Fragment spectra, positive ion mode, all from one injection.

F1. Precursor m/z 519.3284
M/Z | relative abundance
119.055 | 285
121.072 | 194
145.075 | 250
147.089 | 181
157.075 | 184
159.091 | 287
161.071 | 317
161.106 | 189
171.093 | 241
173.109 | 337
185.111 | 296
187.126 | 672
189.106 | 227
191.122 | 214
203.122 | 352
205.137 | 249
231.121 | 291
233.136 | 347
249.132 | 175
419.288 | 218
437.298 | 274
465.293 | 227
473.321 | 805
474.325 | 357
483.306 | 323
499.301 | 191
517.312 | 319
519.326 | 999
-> Mass differences fit 2 H2O to 483.306, CH2O2 to 473.321. Small ions: 161.071 C9H9N2O+, 159.091 C10H11N2+. Formula: undetermined. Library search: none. RT = 218 s

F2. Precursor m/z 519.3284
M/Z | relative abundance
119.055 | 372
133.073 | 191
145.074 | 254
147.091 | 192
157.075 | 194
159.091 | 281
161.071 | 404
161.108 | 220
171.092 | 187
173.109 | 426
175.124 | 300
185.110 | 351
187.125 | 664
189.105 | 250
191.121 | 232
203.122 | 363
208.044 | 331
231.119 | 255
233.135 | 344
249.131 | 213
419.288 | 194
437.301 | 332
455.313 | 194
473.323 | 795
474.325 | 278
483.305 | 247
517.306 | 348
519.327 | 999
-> Mass differences fit 2 H2O to 483.305, CH2O2 to 473.323. Small ions: 171.092 C11H11N2+. Formula: undetermined. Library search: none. RT = 219 s

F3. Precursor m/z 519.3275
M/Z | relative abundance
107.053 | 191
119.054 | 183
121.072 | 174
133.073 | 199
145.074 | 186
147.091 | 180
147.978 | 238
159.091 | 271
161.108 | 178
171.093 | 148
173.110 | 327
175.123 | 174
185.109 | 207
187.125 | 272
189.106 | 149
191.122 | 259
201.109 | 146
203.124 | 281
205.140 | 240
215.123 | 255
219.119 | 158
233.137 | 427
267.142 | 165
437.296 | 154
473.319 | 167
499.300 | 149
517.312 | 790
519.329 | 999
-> Small ions: 161.108 C10H13N2+, 159.091 C10H11N2+. Formula: undetermined. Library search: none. RT = 221 s

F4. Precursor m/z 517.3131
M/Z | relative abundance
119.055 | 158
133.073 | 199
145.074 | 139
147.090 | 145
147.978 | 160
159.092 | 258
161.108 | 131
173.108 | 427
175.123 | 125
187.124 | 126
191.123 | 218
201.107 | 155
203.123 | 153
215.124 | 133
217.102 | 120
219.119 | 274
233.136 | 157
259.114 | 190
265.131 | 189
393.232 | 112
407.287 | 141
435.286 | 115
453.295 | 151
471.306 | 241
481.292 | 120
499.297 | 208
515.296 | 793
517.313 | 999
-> Mass differences fit 2 H2O to 481.292, CH2O2 to 471.306. Small ions: 159.092 C10H11N2+. Formula: undetermined. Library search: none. RT = 225 s

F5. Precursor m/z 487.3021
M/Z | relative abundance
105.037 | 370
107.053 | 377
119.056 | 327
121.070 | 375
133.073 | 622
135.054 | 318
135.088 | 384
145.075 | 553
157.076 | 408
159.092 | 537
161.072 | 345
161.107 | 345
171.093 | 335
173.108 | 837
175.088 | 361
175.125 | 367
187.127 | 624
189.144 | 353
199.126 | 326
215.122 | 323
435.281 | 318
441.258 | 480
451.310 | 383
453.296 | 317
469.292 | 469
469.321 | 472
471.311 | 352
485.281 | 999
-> Small ions: 161.107 C10H13N2+, 159.092 C10H11N2+, 157.076 C10H9N2+. Formula: undetermined. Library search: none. RT = 227 s

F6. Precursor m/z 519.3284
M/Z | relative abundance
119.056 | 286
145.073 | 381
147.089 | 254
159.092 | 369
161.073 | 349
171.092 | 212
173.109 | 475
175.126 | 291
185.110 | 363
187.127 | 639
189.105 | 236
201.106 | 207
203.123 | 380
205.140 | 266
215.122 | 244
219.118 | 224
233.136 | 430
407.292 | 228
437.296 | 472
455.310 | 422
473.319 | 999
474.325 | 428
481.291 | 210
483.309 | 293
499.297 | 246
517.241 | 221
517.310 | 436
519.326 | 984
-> Small ions: 171.092 C11H11N2+. Formula: undetermined. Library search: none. RT = 230 s

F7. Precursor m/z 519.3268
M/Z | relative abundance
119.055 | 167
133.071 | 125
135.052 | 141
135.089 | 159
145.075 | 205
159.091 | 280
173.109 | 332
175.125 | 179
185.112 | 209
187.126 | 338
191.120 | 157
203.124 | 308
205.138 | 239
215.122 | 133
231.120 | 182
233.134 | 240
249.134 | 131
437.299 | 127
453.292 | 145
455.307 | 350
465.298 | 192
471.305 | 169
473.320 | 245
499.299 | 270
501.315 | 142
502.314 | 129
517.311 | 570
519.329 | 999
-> Mass differences fit H2O to 501.315, CH2O2 to 473.320. Formula: undetermined. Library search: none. RT = 231 s

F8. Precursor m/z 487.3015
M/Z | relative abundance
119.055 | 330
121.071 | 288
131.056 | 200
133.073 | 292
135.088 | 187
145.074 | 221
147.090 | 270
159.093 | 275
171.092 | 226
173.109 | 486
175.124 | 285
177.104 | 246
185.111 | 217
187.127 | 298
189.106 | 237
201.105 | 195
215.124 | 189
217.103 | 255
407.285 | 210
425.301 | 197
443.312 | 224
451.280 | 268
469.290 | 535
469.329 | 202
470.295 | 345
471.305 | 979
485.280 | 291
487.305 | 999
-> Mass differences fit H2O to 469.290, 2 H2O to 451.280. Formula: undetermined. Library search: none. RT = 231 s

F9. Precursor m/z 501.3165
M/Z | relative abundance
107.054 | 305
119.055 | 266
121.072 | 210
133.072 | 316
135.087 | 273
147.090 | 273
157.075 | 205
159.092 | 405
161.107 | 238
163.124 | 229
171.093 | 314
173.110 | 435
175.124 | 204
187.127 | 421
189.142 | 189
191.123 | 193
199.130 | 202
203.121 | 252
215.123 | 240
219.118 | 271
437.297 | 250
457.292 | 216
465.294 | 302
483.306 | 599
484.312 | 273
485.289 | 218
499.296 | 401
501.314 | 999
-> Mass differences fit H2O to 483.306, 2 H2O to 465.294. Small ions: 159.092 C10H11N2+. Formula: undetermined. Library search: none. RT = 236 s

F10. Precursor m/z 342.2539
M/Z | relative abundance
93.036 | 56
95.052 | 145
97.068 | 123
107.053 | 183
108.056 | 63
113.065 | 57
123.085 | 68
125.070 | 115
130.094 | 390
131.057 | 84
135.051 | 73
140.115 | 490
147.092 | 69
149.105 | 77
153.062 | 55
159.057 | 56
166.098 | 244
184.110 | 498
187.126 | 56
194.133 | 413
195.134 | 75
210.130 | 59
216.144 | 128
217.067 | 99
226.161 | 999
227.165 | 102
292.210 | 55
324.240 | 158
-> Small ions: 166.098 C8H12N3O+, 147.092 C9H11N2+. Formula: undetermined. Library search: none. RT = 236 s

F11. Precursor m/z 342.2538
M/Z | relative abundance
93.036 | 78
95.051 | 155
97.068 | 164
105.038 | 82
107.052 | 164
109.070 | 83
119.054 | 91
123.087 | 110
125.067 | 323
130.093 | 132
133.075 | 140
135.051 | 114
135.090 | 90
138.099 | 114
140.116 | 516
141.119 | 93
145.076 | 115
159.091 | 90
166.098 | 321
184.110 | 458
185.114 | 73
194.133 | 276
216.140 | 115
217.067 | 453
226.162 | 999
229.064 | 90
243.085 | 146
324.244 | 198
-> Small ions: 166.098 C8H12N3O+. Formula: undetermined. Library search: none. RT = 237 s

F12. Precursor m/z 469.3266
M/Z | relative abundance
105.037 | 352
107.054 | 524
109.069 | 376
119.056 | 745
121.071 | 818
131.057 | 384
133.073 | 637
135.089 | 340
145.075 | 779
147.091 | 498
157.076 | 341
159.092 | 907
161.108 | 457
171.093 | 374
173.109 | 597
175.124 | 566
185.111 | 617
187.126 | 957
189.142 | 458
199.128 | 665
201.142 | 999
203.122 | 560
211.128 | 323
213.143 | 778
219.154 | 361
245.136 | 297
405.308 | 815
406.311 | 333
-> Small ions: 161.108 C10H13N2+, 159.092 C10H11N2+, 157.076 C10H9N2+. Formula: undetermined. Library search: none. RT = 239 s

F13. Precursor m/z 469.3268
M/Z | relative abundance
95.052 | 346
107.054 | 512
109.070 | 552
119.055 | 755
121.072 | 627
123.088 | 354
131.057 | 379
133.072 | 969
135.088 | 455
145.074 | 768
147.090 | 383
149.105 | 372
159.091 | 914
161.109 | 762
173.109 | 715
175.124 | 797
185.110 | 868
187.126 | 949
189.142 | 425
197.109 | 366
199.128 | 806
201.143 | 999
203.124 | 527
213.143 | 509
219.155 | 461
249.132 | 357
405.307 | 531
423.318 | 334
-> Formula: undetermined. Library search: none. RT = 241 s

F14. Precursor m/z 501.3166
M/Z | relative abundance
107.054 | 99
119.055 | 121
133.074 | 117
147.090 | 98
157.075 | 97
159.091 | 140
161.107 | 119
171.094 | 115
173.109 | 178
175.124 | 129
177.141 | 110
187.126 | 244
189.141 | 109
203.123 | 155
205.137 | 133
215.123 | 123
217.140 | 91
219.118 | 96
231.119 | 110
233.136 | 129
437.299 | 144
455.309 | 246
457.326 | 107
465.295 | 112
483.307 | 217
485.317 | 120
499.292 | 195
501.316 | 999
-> Mass differences fit 2 H2O to 465.295, CO2 to 457.326, CH2O2 to 455.309, CH2O2 + H2O to 437.299. Formula: undetermined. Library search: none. RT = 241 s

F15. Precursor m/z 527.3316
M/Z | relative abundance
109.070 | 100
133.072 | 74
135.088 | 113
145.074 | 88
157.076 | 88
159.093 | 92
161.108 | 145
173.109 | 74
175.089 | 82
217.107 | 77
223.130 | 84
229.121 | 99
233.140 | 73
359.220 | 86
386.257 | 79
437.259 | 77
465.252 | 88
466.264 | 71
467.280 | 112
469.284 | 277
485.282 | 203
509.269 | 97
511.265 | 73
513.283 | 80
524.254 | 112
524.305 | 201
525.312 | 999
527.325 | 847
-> Small ions: 157.076 C10H9N2+. Formula: undetermined. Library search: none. RT = 242 s

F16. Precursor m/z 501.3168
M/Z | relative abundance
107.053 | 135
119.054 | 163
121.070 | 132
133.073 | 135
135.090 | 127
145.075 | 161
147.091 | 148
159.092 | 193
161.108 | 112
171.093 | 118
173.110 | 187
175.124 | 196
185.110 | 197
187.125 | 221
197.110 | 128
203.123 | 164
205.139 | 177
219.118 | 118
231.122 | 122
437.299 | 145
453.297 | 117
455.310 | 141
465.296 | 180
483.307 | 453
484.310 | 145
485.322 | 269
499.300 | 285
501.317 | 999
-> Mass differences fit CH2O2 to 455.310, CH2O2 + H2O to 437.299. Small ions: 159.092 C10H11N2+. Formula: undetermined. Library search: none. RT = 243 s

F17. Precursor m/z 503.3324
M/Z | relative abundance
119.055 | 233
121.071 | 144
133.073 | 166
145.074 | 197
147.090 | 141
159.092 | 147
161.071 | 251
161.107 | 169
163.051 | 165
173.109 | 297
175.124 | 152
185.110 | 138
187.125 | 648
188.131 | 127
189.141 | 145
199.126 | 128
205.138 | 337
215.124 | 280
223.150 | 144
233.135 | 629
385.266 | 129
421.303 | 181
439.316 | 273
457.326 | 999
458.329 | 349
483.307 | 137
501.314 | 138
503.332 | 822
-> Mass differences fit CH2O2 to 457.326, CH2O2 + H2O to 439.316. Small ions: 161.107 C10H13N2+, 159.092 C10H11N2+. Formula: undetermined. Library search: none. RT = 249 s

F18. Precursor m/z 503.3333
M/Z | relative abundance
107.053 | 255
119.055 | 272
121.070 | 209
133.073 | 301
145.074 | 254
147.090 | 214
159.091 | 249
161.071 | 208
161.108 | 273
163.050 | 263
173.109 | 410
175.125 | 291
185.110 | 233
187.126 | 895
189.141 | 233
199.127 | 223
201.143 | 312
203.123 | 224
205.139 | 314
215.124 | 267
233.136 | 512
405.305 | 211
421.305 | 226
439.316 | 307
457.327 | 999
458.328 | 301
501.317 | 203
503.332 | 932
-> Mass differences fit CH2O2 to 457.327, CH2O2 + H2O to 439.316. Small ions: 161.108 C10H13N2+. Formula: undetermined. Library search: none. RT = 250 s

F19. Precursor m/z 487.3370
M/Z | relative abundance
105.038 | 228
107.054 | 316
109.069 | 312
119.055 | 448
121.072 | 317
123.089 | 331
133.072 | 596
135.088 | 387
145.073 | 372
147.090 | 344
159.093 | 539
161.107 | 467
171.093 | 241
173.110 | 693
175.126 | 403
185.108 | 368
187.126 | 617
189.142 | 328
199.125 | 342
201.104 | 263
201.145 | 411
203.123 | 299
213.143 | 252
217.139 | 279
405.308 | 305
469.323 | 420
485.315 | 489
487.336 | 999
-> Small ions: 161.107 C10H13N2+. Formula: undetermined. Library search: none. RT = 251 s

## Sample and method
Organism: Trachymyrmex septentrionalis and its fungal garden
Acquired on: impact HD
Study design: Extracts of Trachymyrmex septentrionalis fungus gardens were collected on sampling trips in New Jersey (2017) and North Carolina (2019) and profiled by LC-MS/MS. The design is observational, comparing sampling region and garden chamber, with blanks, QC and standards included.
Latitude and longitude as deposited: 39.87 N, 74.53 W
Material: fungus garden
Extract: dichloromethane:methanol 2:1
Study: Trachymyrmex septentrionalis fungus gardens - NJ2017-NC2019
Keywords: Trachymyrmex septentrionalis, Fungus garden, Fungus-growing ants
